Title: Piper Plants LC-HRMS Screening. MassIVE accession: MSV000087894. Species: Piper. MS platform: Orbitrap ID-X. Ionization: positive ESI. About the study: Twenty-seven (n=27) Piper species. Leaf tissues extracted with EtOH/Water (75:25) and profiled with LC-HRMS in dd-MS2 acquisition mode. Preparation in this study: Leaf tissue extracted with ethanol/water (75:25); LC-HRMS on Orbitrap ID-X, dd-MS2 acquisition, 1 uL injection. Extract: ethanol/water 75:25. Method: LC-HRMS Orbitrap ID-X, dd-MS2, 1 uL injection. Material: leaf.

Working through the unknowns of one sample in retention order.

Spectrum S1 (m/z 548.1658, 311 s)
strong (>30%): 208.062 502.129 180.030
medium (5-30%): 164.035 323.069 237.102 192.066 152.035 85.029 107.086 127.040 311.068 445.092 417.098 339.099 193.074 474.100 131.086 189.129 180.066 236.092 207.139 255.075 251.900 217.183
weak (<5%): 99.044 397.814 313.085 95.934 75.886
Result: Low-mass fragments fit 131.086 C10H11+, 85.029 C4H5O2+.

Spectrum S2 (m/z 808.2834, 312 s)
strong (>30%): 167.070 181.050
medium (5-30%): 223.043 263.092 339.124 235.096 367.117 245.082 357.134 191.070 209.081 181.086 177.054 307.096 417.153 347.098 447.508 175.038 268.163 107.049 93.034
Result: Low-mass fragments fit 107.049 C7H7O+, 93.034 C6H5O+.

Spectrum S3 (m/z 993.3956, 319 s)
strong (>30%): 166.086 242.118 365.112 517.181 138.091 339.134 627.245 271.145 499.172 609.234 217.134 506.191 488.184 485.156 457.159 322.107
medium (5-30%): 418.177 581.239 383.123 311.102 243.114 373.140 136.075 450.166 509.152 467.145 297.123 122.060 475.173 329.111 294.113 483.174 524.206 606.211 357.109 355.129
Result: Low-mass fragments fit 166.086 C9H12NO2+, 138.091 C8H12NO+, 136.075 C8H10NO+, 122.060 C7H8NO+.

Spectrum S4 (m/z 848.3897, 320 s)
strong (>30%): 127.039 [C6H7O3+] 109.028 [C6H5O2+]
medium (5-30%): 145.050 [C6H9O4+] 415.126 [C21H21NO8+•] 97.028 [C5H5O2+] 99.044 [C5H7O2+] 103.039 [C4H7O3+] 187.061 [C8H11O5+] 839.135 253.071 [C12H13O6+] 235.060 [C12H11O5+] 528.724 461.091 [C18H21O14+] 173.132 [C13H17+] 109.035
Result: Ion formula probably C39H62NO19+.

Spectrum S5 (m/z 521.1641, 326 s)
strong (>30%): 207.065 [C11H11O4+] 205.049 [C11H9O4+] 313.107 [C18H17O5+] 175.039 [C10H7O3+] 331.118 [C18H19O6+]
medium (5-30%): 341.102 [C19H17O6+] 187.039 [C11H7O3+] 281.082 161.060 [C10H9O2+] 147.044 [C9H7O2+] 299.092 253.087 119.049 [C8H7O+] 81.033 [C5H5O+] 137.060 [C8H9O2+] 167.071 [C9H11O3+] 271.096 [C16H15O4+] 85.028 [C4H5O2+] 317.103 [C17H17O6+] 324.074 263.070 [C17H11O3+] 323.064
weak (<5%): 181.049 [C9H9O4+] 309.077 127.039 [C6H7O3+] 359.109 303.122 114.926 97.028 183.066 150.025 73.024 131.048 139.143
Result: Ion formula probably C25H29O12+.

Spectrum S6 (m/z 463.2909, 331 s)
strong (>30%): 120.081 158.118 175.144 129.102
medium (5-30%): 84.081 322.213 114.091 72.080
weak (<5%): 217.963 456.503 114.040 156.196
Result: Candidate ion formulas, none certain: C24H39N4O5+ 0.20. Low-mass fragments fit 158.118 C8H16NO2+, 129.102 C6H13N2O+, 120.081 C8H10N+, 114.091 C6H12NO+, 84.081 C5H10N+, 72.080 C4H10N+.

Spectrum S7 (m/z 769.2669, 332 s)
strong (>30%): 769.266 [C37H46NaO16+ precursor] 410.133 [C21H23NaO7+•] 572.185
medium (5-30%): 381.117 [C18H21O9+] 607.213 [C31H36NaO11+] 185.041 [C6H10NaO5+] 203.052 [C6H12NaO6+] 571.177 [C27H32NaO12+] 411.142 392.124 365.122 [C18H21O8+] 395.107 [C29H15O2+] 201.036 [C6H10NaO6+] 419.129 [C19H24NaO9+] 559.193 [C30H32NaO9+] 585.194 573.194
weak (<5%): 485.447 543.179 739.245 337.088 [C14H18NaO8+] 356.436 502.660 557.163 393.129 177.053 [C8H10NaO3+] 551.657 175.036 [C8H8NaO3+] 336.656 151.993 95.010 [C3H4NaO2+]
Result: C37H46NaO16+; most likely C37H46O16 as [M+Na]+. No structure assigned. This ion alone may not settle the call.

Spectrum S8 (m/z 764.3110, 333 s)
strong (>30%): 325.108 [C19H17O5+] 153.055 [C8H9O3+] 191.070 [C11H11O3+] 357.133 [C20H21O6+] 137.060 [C8H9O2+]
medium (5-30%): 151.039 [C8H7O3+] 163.075 [C10H11O2+] 167.071 [C9H11O3+] 193.086 [C11H13O3+] 175.076 [C11H11O2+] 247.096 [C14H15O4+] 339.124 [C23H17NO2+•] 181.050 [C9H9O4+] 187.075 [C12H11O2+] 131.049 [C9H7O+] 387.145 [C21H23O7+] 307.097 [C19H15O4+] 355.118 [C20H19O6+] 161.059 [C10H9O2+] 297.111 [C18H17O4+] 111.044 [C6H7O2+] 329.140 125.059 [C7H9O2+] 235.096 [C13H15O4+] 340.130 337.107 [C20H17O5+] 209.081 [C11H13O4+] 252.740 251.109
weak (<5%): 159.855 89.884
Result: C37H50NO16+; most likely C37H46O16 as [M+NH4]+. No structure assigned.

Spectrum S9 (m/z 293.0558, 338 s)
strong (>30%): 209.071 [C13H9N2O+] 237.066 [C14H9N2O2+]
medium (5-30%): 221.071 [C14H9N2O+] 265.061 [C15H9N2O3+] 193.076 [C13H9N2+] 181.076 194.060 [C13H8NO+] 249.066 [C15H9N2O2+]
weak (<5%): 293.055 [C16H9N2O4+ precursor] 210.055
Result: C16H9N2O4+; most likely C16H8N2O4 as [M+H]+. No structure assigned.
Ranked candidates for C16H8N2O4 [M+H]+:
  6-(2,3-dioxo-1H-indol-6-yl)-1H-indole-2,3-dione, O=C1Nc2cc(-c3ccc4c(c3)NC(=O)C4=O)ccc2C1=O 5%
  2-(5,6-dioxo-1H-indol-2-yl)-1H-indole-5,6-dione, O=C1C=c2cc(-c3cc4c([nH]3)=CC(=O)C(=O)C=4)[nH]c2=CC1=O 4%
  5-(2,3-dioxo-1H-indol-5-yl)-1H-indole-2,3-dione, O=C1Nc2ccc(-c3ccc4c(c3)C(=O)C(=O)N4)cc2C1=O 4%
  other 87%

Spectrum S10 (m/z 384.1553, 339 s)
strong (>30%): 293.057 297.087 [C16H13N2O4+] 265.061 [C15H9N2O3+] 311.103 96.044 [C5H6NO+] 124.076 [C7H10NO+] 283.072
medium (5-30%): 122.023 [C6H4NO2+] 269.056 [C14H9N2O4+] 255.077 [C14H11N2O3+] 237.066 [C14H9N2O2+] 151.063 [C8H9NO2+•] 282.064 148.039 [C8H6NO2+] 238.050 [C14H8NO3+] 249.066 [C15H9N2O2+] 209.071 [C13H9N2O+] 283.108 [C16H15N2O3+] 216.029 [C11H6NO4+] 311.064 215.021 238.073 268.048 266.045 [C15H8NO4+] 233.032 294.041 310.060 221.070 [C14H9N2O+] 164.034 [C8H6NO3+]
weak (<5%): 234.040 [C11H8NO5+] 272.260 99.888 224.058 297.118
Result: Ion formula probably C20H22N3O5+.

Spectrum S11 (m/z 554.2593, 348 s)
strong (>30%): 233.118 [C14H17O3+] 167.070 [C9H11O3+]
medium (5-30%): 193.086 [C11H13O3+] 163.075 [C10H11O2+] 168.077 [C9H12O3+•] 203.106 [C13H15O2+] 215.107 [C14H15O2+] 398.775 126.938 151.075 [C9H11O2+] 260.837 181.087 368.799 266.800
Result: Ion formula probably C27H40NO11+.

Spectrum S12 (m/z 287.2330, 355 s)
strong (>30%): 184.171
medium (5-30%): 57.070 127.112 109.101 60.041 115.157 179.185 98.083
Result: Low-mass fragments fit 127.112 C8H15O+, 109.101 C8H13+, 57.070 C4H9+.

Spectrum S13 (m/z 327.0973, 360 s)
strong (>30%): 253.061 [C14H9N2O3+] 225.066 [C13H9N2O2+] 270.064 [C14H10N2O4+•] 176.034 [C9H6NO3+] 271.071 [C14H11N2O4+] 243.076 [C13H11N2O3+]
medium (5-30%): 162.055 [C9H8NO2+] 254.044 [C14H8NO4+] 281.056 [C15H9N2O4+] 242.068 [C13H10N2O3+•] 226.050 [C13H8NO3+] 150.018 [C7H4NO3+] 122.023 [C6H4NO2+] 269.055 [C14H9N2O4+] 254.070
weak (<5%): 253.030 253.093 215.081 [C12H11N2O2+] 148.039 137.059 150.055 299.067 194.046 175.027 197.070 299.102 237.065 154.122 193.037 202.049 133.029 189.041 110.024
Result: Ion formula probably C17H15N2O5+.

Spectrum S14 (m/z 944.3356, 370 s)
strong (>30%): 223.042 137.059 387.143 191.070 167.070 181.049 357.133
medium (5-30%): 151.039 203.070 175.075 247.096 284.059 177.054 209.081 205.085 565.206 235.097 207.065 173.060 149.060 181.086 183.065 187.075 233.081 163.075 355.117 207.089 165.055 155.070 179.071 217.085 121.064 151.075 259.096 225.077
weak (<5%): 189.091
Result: Low-mass fragments fit 155.070 C8H11O3+, 121.064 C8H9O+.

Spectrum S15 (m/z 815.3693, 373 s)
strong (>30%): 127.039 [C6H7O3+] 135.117 [C10H15+] 193.158 [C13H21O+] 175.148 [C13H19+] 109.101 [C8H13+] 109.028 [C6H5O2+]
medium (5-30%): 211.170 [C13H23O2+] 119.085 [C9H11+] 133.101 [C10H13+] 99.044 [C5H7O2+] 97.028 [C5H5O2+] 145.050 [C6H9O4+] 245.080 [C14H13O4+] 151.148 [C11H19+] 271.081 [C12H15O7+] 95.085 [C7H11+] 207.065 [C11H11O4+] 205.049 [C11H9O4+] 137.060 [C8H9O2+] 187.060 [C8H11O5+] 121.101 [C9H13+] 137.096 [C9H13O+] 249.077 103.039 [C4H7O3+] 107.085 [C8H11+] 229.071 [C10H13O6+] 167.071 253.071 [C12H13O6+] 123.080 [C8H11O+] 547.975 328.139 727.574 392.402 169.049 [C8H9O4+]
weak (<5%): 149.133 [C11H17+] 92.093
Result: Ion formula probably C39H59O18+.
